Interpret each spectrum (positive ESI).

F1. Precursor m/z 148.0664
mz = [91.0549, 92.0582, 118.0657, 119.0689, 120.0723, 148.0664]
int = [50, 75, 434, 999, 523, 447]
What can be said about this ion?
Precursor loses CO to 120.0723. Observed at 11.5 min.

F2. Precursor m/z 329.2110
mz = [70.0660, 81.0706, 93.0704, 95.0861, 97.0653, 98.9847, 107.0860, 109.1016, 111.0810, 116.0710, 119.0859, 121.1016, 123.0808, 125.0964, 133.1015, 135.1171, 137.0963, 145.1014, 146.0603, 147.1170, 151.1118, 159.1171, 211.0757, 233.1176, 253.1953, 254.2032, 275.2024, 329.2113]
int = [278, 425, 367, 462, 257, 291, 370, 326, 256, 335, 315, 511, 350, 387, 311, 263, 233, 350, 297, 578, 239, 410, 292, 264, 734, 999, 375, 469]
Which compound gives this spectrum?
By mass alone: 159.1171 C12H15+, 147.1170 C11H15+, 145.1014 C11H13+, 135.1171 C10H15+, 133.1015 C10H13+, 121.1016 C9H13+, 119.0859 C9H11+, 116.0710 C5H10NO2+, 111.0810 C7H11O+, 109.1016 C8H13+, 107.0860 C8H11+, 97.0653 C6H9O+, 95.0861 C7H11+, 93.0704 C7H9+, 81.0706 C6H9+, 70.0660 C4H8N+. Observed at 11.5 min.

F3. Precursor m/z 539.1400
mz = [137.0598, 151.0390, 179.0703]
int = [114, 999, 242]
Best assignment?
Ion formula probably C24H27O14+. (p = 0.65). Observed at 11.4 min.
Structure candidates for C24H26O14 [M+H]+, most likely first: 0.09 Tarenninoside G, COc1cc(C(=O)OC2C(O)C(CO)OC(OC3OC=C(C(=O)O)C4CC=C(C(=O)O)C34)C2O)ccc1O | 0.09 Tarenninoside C, COc1cc(C(=O)OCC2OC(OC3OC=C(C(=O)O)C4CC=C(C(=O)O)C34)C(O)C(O)C2O)ccc1O | 0.82 not listed
Peaks: 179.0703 C10H11O3+ | 151.0390 C8H7O3+ | 137.0598 C8H9O2+

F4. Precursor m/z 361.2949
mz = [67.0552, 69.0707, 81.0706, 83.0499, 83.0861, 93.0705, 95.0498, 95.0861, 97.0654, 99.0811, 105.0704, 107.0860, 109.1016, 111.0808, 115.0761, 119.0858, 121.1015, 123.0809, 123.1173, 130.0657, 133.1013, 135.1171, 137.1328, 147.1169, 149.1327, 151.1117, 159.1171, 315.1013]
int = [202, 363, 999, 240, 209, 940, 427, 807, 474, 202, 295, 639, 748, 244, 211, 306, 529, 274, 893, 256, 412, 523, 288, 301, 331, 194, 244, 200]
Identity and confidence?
By mass alone: 159.1171 C12H15+, 149.1327 C11H17+, 147.1169 C11H15+, 137.1328 C10H17+, 135.1171 C10H15+, 133.1013 C10H13+, 130.0657 C9H8N+, 123.1173 C9H15+, 121.1015 C9H13+, 119.0858 C9H11+, 115.0761 C6H11O2+, 109.1016 C8H13+, 107.0860 C8H11+, 105.0704 C8H9+, 99.0811 C6H11O+, 97.0654 C6H9O+, 95.0861 C7H11+, 95.0498 C6H7O+, 93.0705 C7H9+, 83.0861 C6H11+, 83.0499 C5H7O+, 81.0706 C6H9+, 69.0707 C5H9+, 67.0552 C5H7+. Observed at 11.5 min.

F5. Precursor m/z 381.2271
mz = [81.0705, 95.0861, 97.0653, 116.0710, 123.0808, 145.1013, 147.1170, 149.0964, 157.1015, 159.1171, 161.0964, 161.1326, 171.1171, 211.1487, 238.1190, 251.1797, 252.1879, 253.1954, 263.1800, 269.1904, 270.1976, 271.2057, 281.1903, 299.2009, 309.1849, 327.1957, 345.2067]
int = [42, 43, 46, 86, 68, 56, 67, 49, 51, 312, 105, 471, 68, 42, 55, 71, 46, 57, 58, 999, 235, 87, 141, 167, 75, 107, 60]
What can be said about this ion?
Likely formula C21H32O6 ([M+H]+, ion C21H33O6+). (p = 0.89). Observed at 11.4 min.
Structure candidates for C21H32O6 [M+H]+, most likely first: 0.22 CC12CCC(O)CC1CCC1C2C(=O)CC2(C)C1CCC2(O)C(O)C(=O)O | 0.05 CC12CCC(=O)CC1CCC1C3CC(O)C(C(O)C(=O)O)C3(C)CC(O)C12 | 0.04 CC12CCC(O)CC1C(O)CC1C2C(=O)CC2(C)C1CCC2(O)C(=O)CO | 0.69 not listed
Peaks: 345.2067 C21H29O4+ (loss of 2 H2O) | 327.1957 C21H27O3+ (loss of 3 H2O) | 309.1849 C21H25O2+ (loss of H8O4) | 299.2009 C20H27O2+ (loss of CH6O4) | 281.1903 C20H25O+ (loss of CH8O5) | 271.2057 C19H27O+ (loss of C2H6O5) | 270.1976 C19H26O+• | 269.1904 C19H25O+ (loss of C2H8O5) | 263.1800 C20H23+ (loss of CH10O6) | 253.1954 C19H25+ (loss of C2H8O6) | 251.1797 C19H23+ (loss of C2H10O6) | 171.1171 C13H15+ | 161.1326 C12H17+ | 161.0964 C11H13O+ | 159.1171 C12H15+ | 157.1015 C12H13+ | 149.0964 C10H13O+ | 147.1170 C11H15+ | 145.1013 C11H13+ | 123.0808 C8H11O+ | 97.0653 C6H9O+ | 95.0861 C7H11+ | 81.0705 C6H9+

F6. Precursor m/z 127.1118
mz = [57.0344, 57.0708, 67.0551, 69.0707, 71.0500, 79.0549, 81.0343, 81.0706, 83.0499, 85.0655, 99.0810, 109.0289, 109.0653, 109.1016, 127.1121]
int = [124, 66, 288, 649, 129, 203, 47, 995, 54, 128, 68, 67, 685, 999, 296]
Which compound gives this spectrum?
Likely formula C8H14O ([M+H]+, ion C8H15O+). (p = 0.86). Observed at 11.5 min.
Peaks: 127.1121 C8H15O+ precursor | 109.1016 C8H13+ (loss of H2O) | 99.0810 C6H11O+ (loss of C2H4) | 85.0655 C5H9O+ (loss of C3H6) | 83.0499 C5H7O+ (loss of C3H8) | 81.0706 C6H9+ (loss of C2H6O) | 79.0549 C6H7+ (loss of C2H8O) | 71.0500 C4H7O+ (loss of C4H8) | 69.0707 C5H9+ (loss of C3H6O) | 67.0551 C5H7+ (loss of C3H8O) | 57.0708 C4H9+ (loss of C4H6O) | 57.0344 C3H5O+ (loss of C5H10)

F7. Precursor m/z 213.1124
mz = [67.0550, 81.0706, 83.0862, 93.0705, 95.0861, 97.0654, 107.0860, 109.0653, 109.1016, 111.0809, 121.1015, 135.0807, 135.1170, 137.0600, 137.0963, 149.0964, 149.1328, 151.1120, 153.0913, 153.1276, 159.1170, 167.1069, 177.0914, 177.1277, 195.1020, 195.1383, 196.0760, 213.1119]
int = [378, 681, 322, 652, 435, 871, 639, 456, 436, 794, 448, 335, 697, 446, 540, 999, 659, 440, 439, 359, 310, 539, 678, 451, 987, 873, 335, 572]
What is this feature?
Likely formula C11H16O4 ([M+H]+, ion C11H17O4+). (p = 0.72). Observed at 11.4 min.
Peaks: 213.1119 C11H17O4+ precursor | 195.1020 C11H15O3+ (loss of H2O) | 177.0914 C11H13O2+ (loss of 2 H2O) | 167.1069 C10H15O2+ (loss of CH2O2) | 153.0913 C9H13O2+ (loss of C2H4O2) | 151.1120 C10H15O+ (loss of CH2O3) | 149.0964 C10H13O+ (loss of CH2O2 + H2O) | 137.0963 C9H13O+ (loss of C2H4O3) | 137.0600 C8H9O2+ (loss of C3H8O2) | 135.1170 C10H15+ (loss of CH2O4) | 135.0807 C9H11O+ (loss of C2H6O3) | 121.1015 C9H13+ (loss of C2H4O4) | 111.0809 C7H11O+ (loss of C4H6O3) | 109.1016 C8H13+ (loss of C3H4O4) | 109.0653 C7H9O+ (loss of C4H8O3) | 107.0860 C8H11+ (loss of C3H6O4) | 97.0654 C6H9O+ (loss of C5H8O3) | 95.0861 C7H11+ (loss of C4H6O4) | 93.0705 C7H9+ (loss of C4H8O4) | 83.0862 C6H11+ (loss of C5H6O4) | 81.0706 C6H9+ (loss of C5H8O4) | 67.0550 C5H7+ (loss of C6H10O4)

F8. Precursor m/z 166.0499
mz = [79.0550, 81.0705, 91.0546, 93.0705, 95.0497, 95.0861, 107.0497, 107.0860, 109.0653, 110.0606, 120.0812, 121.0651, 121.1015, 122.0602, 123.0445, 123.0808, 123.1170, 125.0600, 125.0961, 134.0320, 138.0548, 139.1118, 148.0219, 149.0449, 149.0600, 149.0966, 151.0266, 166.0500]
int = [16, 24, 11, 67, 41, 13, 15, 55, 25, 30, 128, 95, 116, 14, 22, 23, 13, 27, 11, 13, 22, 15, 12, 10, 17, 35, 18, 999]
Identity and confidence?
Ion formula probably C8H8NO3+. Observed at 11.4 min.

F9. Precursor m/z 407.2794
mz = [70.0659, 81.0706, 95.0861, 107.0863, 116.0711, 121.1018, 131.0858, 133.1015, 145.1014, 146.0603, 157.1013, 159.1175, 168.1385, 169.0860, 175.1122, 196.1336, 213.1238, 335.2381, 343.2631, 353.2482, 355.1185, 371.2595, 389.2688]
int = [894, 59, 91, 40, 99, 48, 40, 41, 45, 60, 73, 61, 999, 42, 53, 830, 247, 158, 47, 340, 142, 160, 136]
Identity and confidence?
Precursor loses H2O to 389.2688, 2 H2O to 371.2595, 3 H2O to 353.2482. By mass alone: 159.1175 C12H15+, 157.1013 C12H13+, 116.0711 C5H10NO2+, 95.0861 C7H11+, 81.0706 C6H9+, 70.0659 C4H8N+. Observed at 11.5 min.

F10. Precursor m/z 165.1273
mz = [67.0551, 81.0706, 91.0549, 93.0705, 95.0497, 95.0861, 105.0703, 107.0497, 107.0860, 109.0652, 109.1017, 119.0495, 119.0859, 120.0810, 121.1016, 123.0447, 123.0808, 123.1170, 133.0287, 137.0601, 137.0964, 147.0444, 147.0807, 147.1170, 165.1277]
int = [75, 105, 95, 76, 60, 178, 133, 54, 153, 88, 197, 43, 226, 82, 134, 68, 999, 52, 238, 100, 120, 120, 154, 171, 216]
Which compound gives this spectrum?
Likely formula C11H16O ([M+H]+, ion C11H17O+). (p = 0.74). Observed at 11.5 min.
Structure candidates for C11H16O [M+H]+, most likely first: 0.10 bicyclo[5.3.1]undec-7-en-2-one, O=C1CCCCC2=CCCC1C2 | 0.90 not listed
Peaks: 165.1277 C11H17O+ precursor | 147.1170 C11H15+ (loss of H2O) | 137.0964 C9H13O+ (loss of C2H4) | 123.1170 C9H15+ (loss of C2H2O) | 123.0808 C8H11O+ (loss of C3H6) | 121.1016 C9H13+ (loss of C2H4O) | 119.0859 C9H11+ (loss of C2H6O) | 109.1017 C8H13+ (loss of C3H4O) | 109.0652 C7H9O+ (loss of C4H8) | 107.0860 C8H11+ (loss of C3H6O) | 107.0497 C7H7O+ (loss of C4H10) | 105.0703 C8H9+ (loss of C3H8O) | 95.0861 C7H11+ (loss of C4H6O) | 95.0497 C6H7O+ (loss of C5H10) | 93.0705 C7H9+ (loss of C4H8O) | 91.0549 C7H7+ (loss of C4H10O) | 81.0706 C6H9+ (loss of C5H8O) | 67.0551 C5H7+ (loss of C6H10O)

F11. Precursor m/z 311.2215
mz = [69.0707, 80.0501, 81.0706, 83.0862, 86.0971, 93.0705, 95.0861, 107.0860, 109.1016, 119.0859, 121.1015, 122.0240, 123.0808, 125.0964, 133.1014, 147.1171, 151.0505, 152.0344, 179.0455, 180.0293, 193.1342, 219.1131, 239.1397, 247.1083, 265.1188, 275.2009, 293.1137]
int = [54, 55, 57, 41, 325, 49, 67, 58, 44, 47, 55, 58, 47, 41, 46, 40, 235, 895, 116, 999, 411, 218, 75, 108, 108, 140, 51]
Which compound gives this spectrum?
Precursor loses 2 H2O to 275.2009. By mass alone: 121.1015 C9H13+, 107.0860 C8H11+, 95.0861 C7H11+, 86.0971 C5H12N+, 81.0706 C6H9+, 80.0501 C5H6N+, 69.0707 C5H9+. Observed at 11.5 min.

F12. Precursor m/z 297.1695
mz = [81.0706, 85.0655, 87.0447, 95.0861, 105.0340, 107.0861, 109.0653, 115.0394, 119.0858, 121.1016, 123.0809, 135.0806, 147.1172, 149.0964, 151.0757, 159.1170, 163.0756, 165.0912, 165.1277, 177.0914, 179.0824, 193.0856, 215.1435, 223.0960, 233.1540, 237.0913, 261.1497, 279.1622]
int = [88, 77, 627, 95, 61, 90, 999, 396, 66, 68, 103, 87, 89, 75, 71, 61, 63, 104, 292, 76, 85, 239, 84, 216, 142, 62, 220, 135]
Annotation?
Ion formula probably C16H25O5+. This scan alone may not settle the call. (p = 0.72). Observed at 11.4 min.
Peaks: 261.1497 C16H21O3+ (loss of 2 H2O) | 233.1540 C15H21O2+ (loss of CH2O2 + H2O) | 215.1435 C15H19O+ (loss of CH6O4) | 193.0856 C11H13O3+ (loss of C5H12O2) | 177.0914 C11H13O2+ (loss of C5H12O3) | 165.1277 C11H17O+ (loss of C5H8O4) | 165.0912 C10H13O2+ (loss of C6H12O3) | 163.0756 C10H11O2+ (loss of C6H14O3) | 159.1170 C12H15+ (loss of C4H10O5) | 151.0757 C9H11O2+ (loss of C7H14O3) | 149.0964 C10H13O+ (loss of C6H12O4) | 147.1172 C11H15+ (loss of C5H10O5) | 135.0806 C9H11O+ (loss of C7H14O4) | 123.0809 C8H11O+ (loss of C8H14O4) | 121.1016 C9H13+ (loss of C7H12O5) | 119.0858 C9H11+ (loss of C7H14O5) | 115.0394 C5H7O3+ (loss of C11H18O2) | 109.0653 C7H9O+ (loss of C9H16O4) | 107.0861 C8H11+ (loss of C8H14O5) | 105.0340 C7H5O+ (loss of C9H20O4) | 95.0861 C7H11+ | 87.0447 C4H7O2+ | 85.0655 C5H9O+ | 81.0706 C6H9+

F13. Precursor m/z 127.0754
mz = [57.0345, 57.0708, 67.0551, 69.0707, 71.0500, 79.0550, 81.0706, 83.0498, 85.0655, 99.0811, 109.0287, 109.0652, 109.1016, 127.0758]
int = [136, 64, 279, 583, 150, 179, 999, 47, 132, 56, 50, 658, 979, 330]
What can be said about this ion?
Likely formula C7H10O2 ([M+H]+, ion C7H11O2+). (p = 0.88). Observed at 11.5 min.
Peaks: 127.0758 C7H11O2+ precursor | 109.0652 C7H9O+ (loss of H2O) | 99.0811 C6H11O+ (loss of CO) | 85.0655 C5H9O+ (loss of C2H2O) | 83.0498 C5H7O+ (loss of C2H4O) | 81.0706 C6H9+ (loss of CH2O2) | 79.0550 C6H7+ (loss of CH4O2) | 71.0500 C4H7O+ (loss of C3H4O) | 69.0707 C5H9+ (loss of C2H2O2) | 67.0551 C5H7+ (loss of C2H4O2) | 57.0708 C4H9+ (loss of C3H2O2) | 57.0345 C3H5O+ (loss of C4H6O)

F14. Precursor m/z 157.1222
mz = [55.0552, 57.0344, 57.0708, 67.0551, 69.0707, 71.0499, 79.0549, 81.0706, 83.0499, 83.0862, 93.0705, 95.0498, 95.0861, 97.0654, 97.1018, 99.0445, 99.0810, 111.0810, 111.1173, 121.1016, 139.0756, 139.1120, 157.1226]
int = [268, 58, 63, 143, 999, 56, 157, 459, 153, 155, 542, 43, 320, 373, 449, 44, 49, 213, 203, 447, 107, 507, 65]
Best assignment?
[M+H]+ of C9H16O2; a weak lead is Delta-nonalactone, CCCCC1CCCC(=O)O1 or something close to it. (p = 0.50). Observed at 11.4 min.
Structure candidates for C9H16O2 [M+H]+, most likely first: 0.14 Delta-nonalactone, CCCCC1CCCC(=O)O1 | 0.14 -Nonanolactone, CCCCCC1CCC(=O)O1 | 0.05 3-Methyl-4-octanolide, CCCCC1OC(=O)CC1C | 0.03 4-Hydroxynonenal, CCCCCC(O)C=CC=O | 0.64 not listed
Peaks: 157.1226 C9H17O2+ precursor | 139.1120 C9H15O+ (loss of H2O) | 121.1016 C9H13+ (loss of 2 H2O) | 111.1173 C8H15+ (loss of CH2O2) | 111.0810 C7H11O+ (loss of C2H6O) | 99.0810 C6H11O+ (loss of C3H6O) | 99.0445 C5H7O2+ (loss of C4H10) | 97.1018 C7H13+ (loss of C2H4O2) | 97.0654 C6H9O+ (loss of C3H8O) | 95.0861 C7H11+ (loss of C2H6O2) | 95.0498 C6H7O+ (loss of C3H10O) | 93.0705 C7H9+ (loss of C2H8O2) | 83.0862 C6H11+ (loss of C3H6O2) | 83.0499 C5H7O+ (loss of C4H10O) | 81.0706 C6H9+ (loss of C3H8O2) | 79.0549 C6H7+ (loss of C3H10O2) | 71.0499 C4H7O+ (loss of C5H10O) | 69.0707 C5H9+ (loss of C4H8O2) | 67.0551 C5H7+ (loss of C4H10O2) | 57.0708 C4H9+ (loss of C5H8O2) | 57.0344 C3H5O+ (loss of C6H12O) | 55.0552 C4H7+ (loss of C5H10O2)

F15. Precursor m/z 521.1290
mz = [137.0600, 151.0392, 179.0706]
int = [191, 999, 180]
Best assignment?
Ion formula probably C24H25O13+. (p = 0.60). Observed at 11.4 min.
Peaks: 179.0706 C10H11O3+ | 151.0392 C8H7O3+ | 137.0600 C8H9O2+

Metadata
Source: Mus musculus
Acquired on: Q-Exactive
Study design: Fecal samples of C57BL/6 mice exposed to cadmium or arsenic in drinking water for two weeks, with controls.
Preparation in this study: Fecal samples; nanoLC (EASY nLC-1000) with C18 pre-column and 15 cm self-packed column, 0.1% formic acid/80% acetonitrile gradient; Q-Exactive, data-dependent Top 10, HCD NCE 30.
This injection: strain: C57BL/6; material: feces; time: 2 weeks exposure; medium: drinking water; method: nanoLC Q-Exactive positive DDA
Project: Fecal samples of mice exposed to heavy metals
